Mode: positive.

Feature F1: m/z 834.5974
strong (>30%): 184.0644 775.5610 [C46H80O7P+]
medium (5-30%): 651.5423 774.5052
ID: Tentative composition C48H85NO8P+. A better scan would help confirm this. (p = 0.79). Eluted at 19.9 min.

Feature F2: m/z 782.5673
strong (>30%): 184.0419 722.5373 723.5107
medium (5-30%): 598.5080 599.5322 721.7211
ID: Tentative composition C44H81NO8P+. Much of the strong signal is not assigned to this ion. Eluted at 19.4 min.

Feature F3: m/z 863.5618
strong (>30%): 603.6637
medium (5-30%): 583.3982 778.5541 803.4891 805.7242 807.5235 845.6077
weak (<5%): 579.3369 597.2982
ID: Tentative composition C45H84O13P+. A better scan would help confirm this. Much of the strong signal is not assigned to this ion. Eluted at 17.4 min.

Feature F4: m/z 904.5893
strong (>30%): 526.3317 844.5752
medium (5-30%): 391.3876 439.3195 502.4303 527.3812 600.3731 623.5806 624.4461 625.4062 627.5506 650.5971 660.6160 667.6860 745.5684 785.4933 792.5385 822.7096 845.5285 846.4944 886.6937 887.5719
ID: Tentative composition C47H87NO13P+. Eluted at 17.3 min.

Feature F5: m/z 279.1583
strong (>30%): 149.0233 [C8H5O3+]
ID: Ion C16H23O4+, likely [M+H]+ of C16H22O4; structure open. Likely class: Benzene and substituted derivatives. (p = 0.82). Eluted at 18.2 min.
Chance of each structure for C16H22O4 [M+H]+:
Diisobutyl phthalate, CC(C)COC(=O)c1ccccc1C(=O)OCC(C)C (29%)
Dibutyl phthalate, CCCCOC(=O)c1ccccc1C(=O)OCCCC (8%)
Octyl hydrogen phthalate, CCCCCCCCOC(=O)c1ccccc1C(=O)O (6%)
other (57%)

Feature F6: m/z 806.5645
strong (>30%): 146.9818 [C2H5NaO4P+] 623.5009 747.4938 [C41H73NaO8P+] 806.5677 [C44H82NNaO8P+ precursor]
medium (5-30%): 184.0733 601.5190 [C39H69O4+]
ID: Probably PC 36:3, C44H82NO8P, as [M+Na]+. (p = 0.84). Eluted at 19.8 min.

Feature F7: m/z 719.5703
strong (>30%): 184.0316
medium (5-30%): 595.4418 [C30H64N2O7P+] 701.5500
ID: Probably SM 34:1;O3, C39H79N2O7P, as [M+H]+. A better scan would help confirm this. (p = 0.70). Eluted at 17.6 min.

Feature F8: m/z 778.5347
strong (>30%): 146.9817 [C2H5NaO4P+] 573.4871 595.4692
medium (5-30%): 184.0732 719.4623 [C39H69NaO8P+] 778.5344 [C42H78NNaO8P+ precursor]
ID: Tentative composition C42H78NNaO8P+. Likely class: Glycerophospholipids. (p = 0.51). Eluted at 17.9 min.

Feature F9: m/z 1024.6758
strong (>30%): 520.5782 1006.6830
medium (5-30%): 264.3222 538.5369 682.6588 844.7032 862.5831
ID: Tentative composition C52H98NO18+. A better scan would help confirm this. Much of the strong signal is not assigned to this ion. Eluted at 17.8 min.

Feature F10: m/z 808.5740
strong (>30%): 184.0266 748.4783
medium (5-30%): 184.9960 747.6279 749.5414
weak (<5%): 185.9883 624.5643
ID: Tentative composition C46H81NO8P+. The selected precursor is its M+2 isotope peak. Eluted at 17.8 min.

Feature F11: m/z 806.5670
strong (>30%): 184.0292 [C8H9O3P+•] 746.5084 [C43H73NO7P+] 747.5076
medium (5-30%): 622.5213 [C41H68NO3+] 623.5059 745.5753
ID: Ion C46H81NO8P+, likely [M+H]+ of C46H80NO8P; structure open. A better scan would help confirm this. (p = 0.81). Eluted at 17.9 min.

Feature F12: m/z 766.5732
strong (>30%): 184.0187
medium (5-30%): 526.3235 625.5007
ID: Tentative composition C44H81NO7P+. Much of the strong signal is not assigned to this ion. Eluted at 19.7 min.

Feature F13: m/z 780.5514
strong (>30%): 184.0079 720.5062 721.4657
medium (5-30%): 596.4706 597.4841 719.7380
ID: Tentative composition C44H79NO8P+. A better scan would help confirm this. Eluted at 17.9 min.

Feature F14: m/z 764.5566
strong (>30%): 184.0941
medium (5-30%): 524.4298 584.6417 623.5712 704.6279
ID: Tentative composition C44H79NO7P+. Eluted at 18.6 min.

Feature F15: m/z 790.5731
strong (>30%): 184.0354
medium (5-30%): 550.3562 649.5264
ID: Tentative composition C46H81NO7P+. A better scan would help confirm this. Eluted at 19.3 min.

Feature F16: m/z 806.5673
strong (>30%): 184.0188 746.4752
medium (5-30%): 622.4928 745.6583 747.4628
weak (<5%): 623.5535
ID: Tentative composition C46H81NO8P+. A better scan would help confirm this. Much of the strong signal is not assigned to this ion. Eluted at 18.2 min.

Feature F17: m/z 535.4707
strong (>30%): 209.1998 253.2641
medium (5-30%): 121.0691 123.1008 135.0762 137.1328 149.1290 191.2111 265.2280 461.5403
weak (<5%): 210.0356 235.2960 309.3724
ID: Ion formula C34H63O4+; adduct and structure open. A better scan would help confirm this. Much of the strong signal is not assigned to this ion. Eluted at 18.1 min.

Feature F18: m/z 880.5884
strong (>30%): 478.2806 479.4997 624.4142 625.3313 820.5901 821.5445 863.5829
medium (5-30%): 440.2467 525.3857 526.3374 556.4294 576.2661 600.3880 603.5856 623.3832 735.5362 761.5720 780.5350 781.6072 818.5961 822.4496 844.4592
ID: Tentative composition C45H87NO13P+. A better scan would help confirm this. Eluted at 17.4 min.

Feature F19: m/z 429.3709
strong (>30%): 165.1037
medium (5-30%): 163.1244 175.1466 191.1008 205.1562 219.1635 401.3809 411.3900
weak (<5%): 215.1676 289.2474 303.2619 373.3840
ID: Ion formula C29H49O2+; adduct and structure open. A better scan would help confirm this. Much of the strong signal is not assigned to this ion. Eluted at 19.1 min.

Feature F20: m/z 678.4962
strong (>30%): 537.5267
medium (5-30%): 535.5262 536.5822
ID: Reads as inorganic or metal-containing ion. A better scan would help confirm this. (p = 0.78). Eluted at 18.2 min.

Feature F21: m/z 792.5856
strong (>30%): 184.0637
medium (5-30%): 733.5188 [C43H74O7P+] 734.5929
ID: Tentatively the lipid PC 38:4 (C46H84NO8P, [M+H-H2O]+). A better scan would help confirm this. (p = 0.54). Eluted at 18.7 min.

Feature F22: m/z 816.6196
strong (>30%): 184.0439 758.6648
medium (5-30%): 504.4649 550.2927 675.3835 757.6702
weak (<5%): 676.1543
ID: Tentative composition C44H87N3O8P+. Another ion of the same compound would help confirm this. Much of the strong signal is not assigned to this ion. Eluted at 19.3 min.

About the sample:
MS platform: LTQ Velos ETD
Run type: pooled QC
Method: LC-MS/MS lipidomics positive mode
Dataset: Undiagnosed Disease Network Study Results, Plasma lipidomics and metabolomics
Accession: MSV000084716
